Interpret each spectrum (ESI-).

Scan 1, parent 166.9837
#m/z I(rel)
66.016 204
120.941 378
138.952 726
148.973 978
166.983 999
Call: Likely inorganic or metal-containing ion. A better scan would help confirm this. Elutes at 17.2 min. CE 35.

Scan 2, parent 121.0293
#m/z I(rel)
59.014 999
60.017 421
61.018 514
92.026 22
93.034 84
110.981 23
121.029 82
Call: Likely formula C7H6O2 ([M-H]-, ion C7H5O2-). Elutes at 17.2 min. CE 35.

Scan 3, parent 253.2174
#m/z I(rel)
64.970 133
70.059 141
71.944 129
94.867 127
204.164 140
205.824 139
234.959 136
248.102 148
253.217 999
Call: Ion formula probably C16H29O2-. Some main peaks are unassigned, so the spectrum may be mixed. Elutes at 17.2 min. CE 35.

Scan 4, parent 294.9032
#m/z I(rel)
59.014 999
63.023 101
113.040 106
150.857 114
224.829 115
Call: Probably not a sample metabolite as such: salt cluster ion, C4H6O8ClK2-. A better scan would help confirm this. Elutes at 17.1 min. CE 35.

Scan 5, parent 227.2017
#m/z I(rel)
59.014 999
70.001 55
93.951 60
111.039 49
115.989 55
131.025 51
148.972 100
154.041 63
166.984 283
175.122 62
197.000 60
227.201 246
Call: Likely formula C14H28O2 ([M-H]-, ion C14H27O2-). A better scan would help confirm this. The spectrum may be mixed. Elutes at 17.1 min. CE 35.
Structure candidates for C14H28O2 [M-H]-, most likely first: Dodecyl acetate, CCCCCCCCCCCCOC(C)=O 0.22; other 0.78
Annotated peaks: 59.014 C2H3O2-; 227.201 C14H27O2- (precursor)

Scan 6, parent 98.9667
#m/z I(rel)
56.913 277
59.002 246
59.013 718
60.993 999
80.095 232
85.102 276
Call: No formula scored well. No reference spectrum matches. Elutes at 17.2 min. CE 35.

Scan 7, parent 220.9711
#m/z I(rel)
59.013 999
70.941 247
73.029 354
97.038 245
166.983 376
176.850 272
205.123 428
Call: No formula scored well. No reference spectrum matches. Elutes at 17.2 min. CE 35.

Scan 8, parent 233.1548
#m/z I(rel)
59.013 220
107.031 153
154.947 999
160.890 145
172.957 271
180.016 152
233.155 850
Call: Ion formula C15H21O2-; adduct and structure open. A better scan would help confirm this. Some main peaks are unassigned, so the spectrum may be mixed. Elutes at 17.2 min. CE 35.

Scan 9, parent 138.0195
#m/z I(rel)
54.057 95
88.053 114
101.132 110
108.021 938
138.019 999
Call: Likely formula C6H5NO3 ([M-H]-, ion C6H4NO3-). Elutes at 17.2 min. CE 35.

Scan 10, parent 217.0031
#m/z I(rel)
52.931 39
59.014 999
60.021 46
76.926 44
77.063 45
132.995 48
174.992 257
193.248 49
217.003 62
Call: Precursor loses C2H2O to 174.992. No formula scored well. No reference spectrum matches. Elutes at 17.3 min. CE 35.

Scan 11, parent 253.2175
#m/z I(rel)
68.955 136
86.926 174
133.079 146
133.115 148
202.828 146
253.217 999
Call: Ion formula probably C16H29O2-. Elutes at 17.1 min. CE 35.

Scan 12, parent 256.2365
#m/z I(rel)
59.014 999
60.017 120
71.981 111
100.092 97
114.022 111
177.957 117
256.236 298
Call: Ion formula C16H31O2-; adduct and structure open. The selected precursor is its M+1 isotope peak. Elutes at 17.1 min. CE 35.

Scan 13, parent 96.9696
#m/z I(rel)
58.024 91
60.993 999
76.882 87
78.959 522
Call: Likely formula CH3ClO3 ([M-H]-, ion CH2ClO3-). A better scan would help confirm this. Elutes at 17.2 min. CE 35.
Structure candidates, most likely first: chloromethanetriol, OC(O)(O)Cl as [M-H]- 0.21; Carbonic acid, O=C(O)O as [M+Cl]- 0.07; other 0.72
Annotated peaks: 60.993 CHO3-; 78.959 CClO2-

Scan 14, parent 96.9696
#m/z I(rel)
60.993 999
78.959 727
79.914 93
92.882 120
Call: Likely formula CH3ClO3 ([M-H]-, ion CH2ClO3-). A better scan would help confirm this. Elutes at 17.1 min. CE 35.
Structure candidates, most likely first: chloromethanetriol, OC(O)(O)Cl as [M-H]- 0.28; Carbonic acid, O=C(O)O as [M+Cl]- 0.08; other 0.64
Annotated peaks: 60.993 CHO3-; 78.959 CClO2-

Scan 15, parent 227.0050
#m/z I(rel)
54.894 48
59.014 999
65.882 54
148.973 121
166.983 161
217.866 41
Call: Precursor loses C2H4O2 to 166.983. No formula scored well. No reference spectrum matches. Elutes at 17.1 min. CE 35.

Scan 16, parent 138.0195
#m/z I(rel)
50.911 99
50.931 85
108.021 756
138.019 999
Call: Likely formula C6H5NO3 ([M-H]-, ion C6H4NO3-). Elutes at 17.3 min. CE 35.

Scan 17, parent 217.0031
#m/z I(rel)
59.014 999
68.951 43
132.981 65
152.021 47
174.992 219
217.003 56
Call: Precursor loses C2H2O to 174.992. No formula scored well. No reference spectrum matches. Elutes at 17.2 min. CE 35.

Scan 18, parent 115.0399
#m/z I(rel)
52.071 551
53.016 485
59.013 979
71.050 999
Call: Ion formula probably C5H7O3-. Elutes at 17.1 min. CE 35.
Annotated peaks: 59.013 C2H3O2-; 71.050 C4H7O-

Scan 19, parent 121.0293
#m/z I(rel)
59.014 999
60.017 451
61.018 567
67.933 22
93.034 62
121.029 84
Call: Likely formula C7H6O2 ([M-H]-, ion C7H5O2-). Some main peaks are unassigned, so the spectrum may be mixed. Elutes at 17.1 min. CE 35.

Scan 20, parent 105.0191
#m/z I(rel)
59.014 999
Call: Ion formula probably C3H5O4-. Elutes at 17.1 min. CE 35.
Annotated peaks: 59.014 C2H3O2-

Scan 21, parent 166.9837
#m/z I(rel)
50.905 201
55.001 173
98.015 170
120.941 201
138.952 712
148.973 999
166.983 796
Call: Likely inorganic or metal-containing ion. A better scan would help confirm this. Elutes at 17.1 min. CE 35.

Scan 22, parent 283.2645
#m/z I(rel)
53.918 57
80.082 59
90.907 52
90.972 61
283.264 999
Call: Ion formula probably C18H35O2-. A better scan would help confirm this. Elutes at 17.2 min. CE 35.

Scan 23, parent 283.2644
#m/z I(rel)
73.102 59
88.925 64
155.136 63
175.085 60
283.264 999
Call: Ion formula probably C18H35O2-. Elutes at 17.1 min. CE 35.

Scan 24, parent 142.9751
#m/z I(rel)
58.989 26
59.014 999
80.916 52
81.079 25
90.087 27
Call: Ion formula probably C2H4ClO5-. This ion alone may not settle the call. The spectrum may be mixed. Elutes at 17.1 min. CE 35.

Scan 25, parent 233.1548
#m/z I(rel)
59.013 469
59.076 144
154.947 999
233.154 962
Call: Ion formula C15H21O2-; adduct and structure open. Elutes at 17.1 min. CE 35.

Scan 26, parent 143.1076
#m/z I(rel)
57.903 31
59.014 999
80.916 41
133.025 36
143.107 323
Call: Likely formula C8H16O2 ([M-H]-, ion C8H15O2-). Elutes at 17.2 min. CE 35.
Structure candidates for C8H16O2 [M-H]-, most likely first: Hexyl acetate, CCCCCCOC(C)=O 0.25; other 0.75
Annotated peaks: 59.014 C2H3O2-; 143.107 C8H15O2- (precursor)

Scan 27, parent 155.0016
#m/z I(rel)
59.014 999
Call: Ion formula probably C3H7O5S-. The call may need more than this one scan. Elutes at 17.2 min. CE 35.
Structure candidates for C3H8O5S [M-H]-, most likely first: LLQ, O=S(=O)(O)CC(O)CO 0.39; other 0.61
Annotated peaks: 59.014 C2H3O2-

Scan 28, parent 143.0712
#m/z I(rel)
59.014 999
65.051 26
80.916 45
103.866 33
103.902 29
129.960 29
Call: Ion formula probably C7H11O3-. The spectrum may be mixed. Elutes at 17.1 min. CE 35.
Annotated peaks: 59.014 C2H3O2-

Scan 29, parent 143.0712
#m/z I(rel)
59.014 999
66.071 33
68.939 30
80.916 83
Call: Likely formula C7H12O3 ([M-H]-, ion C7H11O3-). The spectrum may be mixed. Elutes at 17.2 min. CE 35.
Annotated peaks: 59.014 C2H3O2-

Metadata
Species: Vibrio cholerae
MS platform: Thermo Fusion Orbitrap
Study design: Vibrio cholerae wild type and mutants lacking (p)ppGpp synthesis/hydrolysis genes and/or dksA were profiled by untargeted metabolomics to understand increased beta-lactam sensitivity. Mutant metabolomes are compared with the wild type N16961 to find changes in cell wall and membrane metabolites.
This injection: strain: N16961 background; material: bacterial cells; genotype: wild type; method: hilic neg
Dataset: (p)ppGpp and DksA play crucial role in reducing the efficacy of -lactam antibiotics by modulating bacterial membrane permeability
